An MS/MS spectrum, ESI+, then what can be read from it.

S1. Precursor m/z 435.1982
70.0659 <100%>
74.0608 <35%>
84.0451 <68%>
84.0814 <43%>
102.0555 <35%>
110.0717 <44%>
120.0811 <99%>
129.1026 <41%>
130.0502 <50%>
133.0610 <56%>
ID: Small ions: 130.0502 C5H8NO3+, 120.0811 C8H10N+, 102.0555 C4H8NO2+, 84.0814 C5H10N+, 84.0451 C4H6NO+, 74.0608 C3H8NO+, 70.0659 C4H8N+. Tentative formulas, best first: C18H31N2O10+ (score 0.46, explains 87%). Elutes at 7.5 min.

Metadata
Organism or sample type: Mus musculus
Instrument: Q-Exactive
Study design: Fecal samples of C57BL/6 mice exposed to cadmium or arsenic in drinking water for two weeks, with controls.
Material: feces
Strain: C57BL/6
Time: 2 weeks exposure
Method: nanoLC Q-Exactive positive DDA
Medium: drinking water
Project: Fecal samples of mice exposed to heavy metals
